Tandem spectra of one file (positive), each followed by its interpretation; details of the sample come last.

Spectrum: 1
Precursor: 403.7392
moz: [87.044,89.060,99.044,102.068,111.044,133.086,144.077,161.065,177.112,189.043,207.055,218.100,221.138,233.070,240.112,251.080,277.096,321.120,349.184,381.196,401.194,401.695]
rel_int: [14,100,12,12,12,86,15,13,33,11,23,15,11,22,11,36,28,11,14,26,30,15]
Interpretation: Low-mass fragments fit 133.086 C6H13O3+, 99.044 C5H7O2+, 89.060 C4H9O2+, 87.044 C4H7O2+. No formula scored well. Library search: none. RT = 4.3 min

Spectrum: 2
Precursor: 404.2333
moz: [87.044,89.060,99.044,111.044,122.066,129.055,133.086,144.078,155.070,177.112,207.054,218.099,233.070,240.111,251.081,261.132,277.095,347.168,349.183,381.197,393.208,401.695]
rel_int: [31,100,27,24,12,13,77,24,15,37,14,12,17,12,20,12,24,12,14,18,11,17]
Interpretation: Low-mass fragments fit 99.044 C5H7O2+, 89.060 C4H9O2+, 87.044 C4H7O2+. No formula scored well. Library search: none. RT = 4.3 min

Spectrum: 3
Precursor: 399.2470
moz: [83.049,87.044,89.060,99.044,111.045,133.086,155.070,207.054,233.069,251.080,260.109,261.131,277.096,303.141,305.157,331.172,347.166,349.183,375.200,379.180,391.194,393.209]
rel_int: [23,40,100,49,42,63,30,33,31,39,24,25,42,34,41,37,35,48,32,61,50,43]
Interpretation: Low-mass fragments fit 111.045 C6H7O2+, 99.044 C5H7O2+, 89.060 C4H9O2+, 87.044 C4H7O2+, 83.049 C5H7O+. No formula scored well. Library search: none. RT = 4.3 min

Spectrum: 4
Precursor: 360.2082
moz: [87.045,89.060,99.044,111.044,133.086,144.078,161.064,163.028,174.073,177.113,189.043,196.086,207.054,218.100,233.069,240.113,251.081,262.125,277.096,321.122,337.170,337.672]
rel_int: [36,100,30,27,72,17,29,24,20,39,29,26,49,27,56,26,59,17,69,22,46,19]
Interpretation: Low-mass fragments fit 133.086 C6H13O3+, 111.044 C6H7O2+, 99.044 C5H7O2+, 89.060 C4H9O2+, 87.045 C4H7O2+. No formula scored well. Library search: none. RT = 4.2 min

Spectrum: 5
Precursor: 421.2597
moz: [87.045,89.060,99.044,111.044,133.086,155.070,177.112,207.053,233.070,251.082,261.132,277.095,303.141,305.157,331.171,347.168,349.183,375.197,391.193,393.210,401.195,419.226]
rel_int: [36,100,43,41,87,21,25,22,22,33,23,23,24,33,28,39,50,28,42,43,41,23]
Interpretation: Low-mass fragments fit 133.086 C6H13O3+, 89.060 C4H9O2+, 87.045 C4H7O2+. No formula scored well. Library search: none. RT = 4.3 min

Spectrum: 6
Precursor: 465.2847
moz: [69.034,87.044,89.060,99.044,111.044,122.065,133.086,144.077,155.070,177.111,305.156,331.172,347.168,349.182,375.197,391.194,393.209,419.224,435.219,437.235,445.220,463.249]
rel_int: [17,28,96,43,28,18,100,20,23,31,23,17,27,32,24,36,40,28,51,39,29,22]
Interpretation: Low-mass fragments fit 89.060 C4H9O2+, 87.044 C4H7O2+, 69.034 C4H5O+. No formula scored well. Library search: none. RT = 4.4 min

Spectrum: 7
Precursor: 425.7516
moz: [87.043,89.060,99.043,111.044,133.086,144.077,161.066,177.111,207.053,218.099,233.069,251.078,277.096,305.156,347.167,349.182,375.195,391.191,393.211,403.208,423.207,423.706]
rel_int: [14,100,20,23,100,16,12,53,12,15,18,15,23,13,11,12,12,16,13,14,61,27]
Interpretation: Low-mass fragments fit 144.077 C5H10N3O2+, 111.044 C6H7O2+, 89.060 C4H9O2+, 87.043 C4H7O2+. No formula scored well. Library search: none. RT = 4.4 min

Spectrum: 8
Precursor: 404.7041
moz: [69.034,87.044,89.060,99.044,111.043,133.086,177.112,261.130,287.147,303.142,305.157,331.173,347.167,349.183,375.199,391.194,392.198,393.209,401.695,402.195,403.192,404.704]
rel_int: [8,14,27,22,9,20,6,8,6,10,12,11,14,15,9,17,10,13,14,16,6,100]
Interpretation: Low-mass fragments fit 133.086 C6H13O3+, 99.044 C5H7O2+, 89.060 C4H9O2+, 87.044 C4H7O2+, 69.034 C4H5O+. No formula scored well. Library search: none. RT = 4.3 min

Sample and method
Species: Mus musculus
Instrument: maXis
Preparation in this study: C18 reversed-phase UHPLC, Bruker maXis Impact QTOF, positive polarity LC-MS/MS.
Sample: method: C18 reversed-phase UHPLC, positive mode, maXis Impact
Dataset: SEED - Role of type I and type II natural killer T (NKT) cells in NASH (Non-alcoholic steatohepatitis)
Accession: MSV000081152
